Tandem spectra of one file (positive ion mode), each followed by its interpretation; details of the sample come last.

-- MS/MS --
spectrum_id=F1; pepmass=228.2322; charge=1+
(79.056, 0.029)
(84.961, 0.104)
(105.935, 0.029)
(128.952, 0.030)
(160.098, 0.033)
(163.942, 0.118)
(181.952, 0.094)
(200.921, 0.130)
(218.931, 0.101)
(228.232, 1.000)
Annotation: Reads as inorganic or metal-containing ion. (p = 0.80). Retention time: 103 s.

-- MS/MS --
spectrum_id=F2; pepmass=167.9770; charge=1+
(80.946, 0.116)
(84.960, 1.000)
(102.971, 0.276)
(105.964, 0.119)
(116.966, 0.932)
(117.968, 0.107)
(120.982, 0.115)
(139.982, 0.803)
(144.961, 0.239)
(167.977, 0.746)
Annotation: Reads as inorganic or metal-containing ion. (p = 0.80). Retention time: 103 s.

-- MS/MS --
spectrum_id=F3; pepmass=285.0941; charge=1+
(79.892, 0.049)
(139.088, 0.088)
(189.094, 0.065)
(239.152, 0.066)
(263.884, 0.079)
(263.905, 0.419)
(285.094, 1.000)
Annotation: Ion formula probably C11H18NaO7+. This ion alone may not settle the call. Retention time: 105 s.

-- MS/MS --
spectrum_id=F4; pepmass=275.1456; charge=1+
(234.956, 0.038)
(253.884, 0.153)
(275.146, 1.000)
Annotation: Ion formula probably C11H24NaO6+. This ion alone may not settle the call. Retention time: 106 s.

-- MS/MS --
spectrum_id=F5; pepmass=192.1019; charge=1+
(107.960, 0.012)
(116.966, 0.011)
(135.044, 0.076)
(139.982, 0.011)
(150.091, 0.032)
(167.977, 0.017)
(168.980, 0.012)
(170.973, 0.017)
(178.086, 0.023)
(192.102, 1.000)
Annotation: Ion formula probably C11H14NO2+. A better scan would help confirm this. (p = 0.88). Retention time: 107 s.
Peak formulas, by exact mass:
- m/z 192.102 C11H14NO2+ (precursor)
- m/z 178.086 C10H12NO2+
- m/z 150.091 C9H12NO+
- m/z 135.044 C8H7O2+

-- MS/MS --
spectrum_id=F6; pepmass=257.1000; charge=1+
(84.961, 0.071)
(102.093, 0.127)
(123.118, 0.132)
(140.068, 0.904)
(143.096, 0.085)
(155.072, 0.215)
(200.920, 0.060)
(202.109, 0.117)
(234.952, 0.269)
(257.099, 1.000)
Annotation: Ion formula probably C10H18NaO6+. This ion alone may not settle the call. Some main peaks are unassigned, so the spectrum may be mixed. Retention time: 113 s.

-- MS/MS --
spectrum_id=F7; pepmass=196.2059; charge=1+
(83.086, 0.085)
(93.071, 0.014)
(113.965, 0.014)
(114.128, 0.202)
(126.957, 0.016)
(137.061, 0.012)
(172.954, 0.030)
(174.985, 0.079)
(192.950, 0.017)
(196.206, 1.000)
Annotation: [M+H]+ of C13H25N; a weak lead is N,N-Dicyclohexylmethylamine, CN(C1CCCCC1)C1CCCCC1 or something close to it. (p = 0.59). Retention time: 114 s.
Peak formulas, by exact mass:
- m/z 196.206 C13H26N+ (precursor)
- m/z 114.128 C7H16N+
- m/z 93.071 C7H9+
- m/z 83.086 C6H11+
Chance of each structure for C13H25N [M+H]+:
- N,N-Dicyclohexylmethylamine, CN(C1CCCCC1)C1CCCCC1 (0.47)
- CCC=CCCCNC1CCCCC1 (in silico) (0.04)
- something else (0.49)

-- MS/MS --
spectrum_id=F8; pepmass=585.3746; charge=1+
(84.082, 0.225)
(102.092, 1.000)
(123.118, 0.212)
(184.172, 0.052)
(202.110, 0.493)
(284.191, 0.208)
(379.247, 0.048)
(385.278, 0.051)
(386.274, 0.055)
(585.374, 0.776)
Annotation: Ion formula probably C30H53N2O9+. (p = 0.69). Retention time: 117 s.
Peak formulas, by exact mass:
- m/z 585.374 C30H53N2O9+ (precursor)
- m/z 202.110 C9H16NO4+
- m/z 184.172 C11H22NO+
- m/z 123.118 C9H15+
- m/z 102.092 C5H12NO+
- m/z 84.082 C5H10N+
Chance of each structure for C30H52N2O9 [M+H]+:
- CC1(C)CC(OC(=O)CCC(=O)OC2CC(C)(C)N(CCOC(=O)CCC(=O)O)C(C)(C)C2)CC(C)(C)N1CCO (in silico) (0.10)
- something else (0.90)

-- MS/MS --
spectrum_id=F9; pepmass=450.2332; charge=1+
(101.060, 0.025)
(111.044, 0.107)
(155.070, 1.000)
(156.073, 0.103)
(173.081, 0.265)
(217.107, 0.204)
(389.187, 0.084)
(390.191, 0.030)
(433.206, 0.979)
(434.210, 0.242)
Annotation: Likely 1,4,7,14,17,20-hexaoxacyclohexacosane-8,13,21,26-tetrone, O=C1CCCCC(=O)OCCOCCOC(=O)CCCCC(=O)OCCOCCO1 (C20H32O10, [M+NH4]+). Class: Carboxylic acids and derivatives. (p = 0.74). Retention time: 119 s.
Peak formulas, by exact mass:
- m/z 433.206 C20H33O10+
- m/z 217.107 C10H17O5+
- m/z 173.081 C8H13O4+
- m/z 155.070 C8H11O3+
- m/z 111.044 C6H7O2+
Chance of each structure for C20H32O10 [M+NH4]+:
- 1,4,7,14,17,20-hexaoxacyclohexacosane-8,13,21,26-tetrone, O=C1CCCCC(=O)OCCOCCOC(=O)CCCCC(=O)OCCOCCO1 (0.74)
- something else (0.26)

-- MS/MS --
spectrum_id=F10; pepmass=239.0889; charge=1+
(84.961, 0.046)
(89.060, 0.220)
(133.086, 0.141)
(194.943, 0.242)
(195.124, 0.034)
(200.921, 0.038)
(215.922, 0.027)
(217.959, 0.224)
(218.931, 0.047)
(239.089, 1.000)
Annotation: Composition C10H16NaO5+; not identified further. This ion alone may not settle the call. Retention time: 122 s.

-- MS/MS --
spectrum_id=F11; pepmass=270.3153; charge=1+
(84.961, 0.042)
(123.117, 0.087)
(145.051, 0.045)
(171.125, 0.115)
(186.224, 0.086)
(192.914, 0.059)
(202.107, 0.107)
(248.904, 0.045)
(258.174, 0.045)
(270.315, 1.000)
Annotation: Ion formula probably C18H40N+. A better scan would help confirm this. Retention time: 122 s.

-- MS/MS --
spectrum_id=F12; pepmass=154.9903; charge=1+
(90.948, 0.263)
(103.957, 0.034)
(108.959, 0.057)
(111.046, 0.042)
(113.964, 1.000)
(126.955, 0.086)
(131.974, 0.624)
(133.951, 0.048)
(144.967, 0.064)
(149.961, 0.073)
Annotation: Reads as inorganic or metal-containing ion. (p = 0.80). Retention time: 123 s.

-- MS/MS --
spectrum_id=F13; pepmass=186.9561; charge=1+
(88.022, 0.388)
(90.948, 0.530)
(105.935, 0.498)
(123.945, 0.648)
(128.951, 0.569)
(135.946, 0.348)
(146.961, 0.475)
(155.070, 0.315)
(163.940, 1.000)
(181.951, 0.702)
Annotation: Reads as inorganic or metal-containing ion. (p = 0.80). Retention time: 125 s.

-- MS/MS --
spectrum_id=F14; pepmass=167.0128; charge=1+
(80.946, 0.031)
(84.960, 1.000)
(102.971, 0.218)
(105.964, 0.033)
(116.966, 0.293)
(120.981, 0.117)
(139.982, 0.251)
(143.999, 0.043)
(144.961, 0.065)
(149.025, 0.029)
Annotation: Reads as inorganic or metal-containing ion. (p = 0.80). Retention time: 125 s.

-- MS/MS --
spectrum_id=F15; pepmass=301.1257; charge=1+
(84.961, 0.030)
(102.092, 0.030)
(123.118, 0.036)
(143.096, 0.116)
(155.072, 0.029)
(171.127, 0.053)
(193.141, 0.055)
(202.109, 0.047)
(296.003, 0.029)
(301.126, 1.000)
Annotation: Composition C12H22NaO7+; not identified further. This ion alone may not settle the call. Retention time: 127 s.

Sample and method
Species: Homo sapiens
Mass spectrometer: Q Exactive
Preparation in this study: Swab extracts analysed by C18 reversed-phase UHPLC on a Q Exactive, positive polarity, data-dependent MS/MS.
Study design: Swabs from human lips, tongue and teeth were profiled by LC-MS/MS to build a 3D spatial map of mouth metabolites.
Material: mouth swab
Method: C18 RP-UHPLC, Q Exactive, positive mode
Data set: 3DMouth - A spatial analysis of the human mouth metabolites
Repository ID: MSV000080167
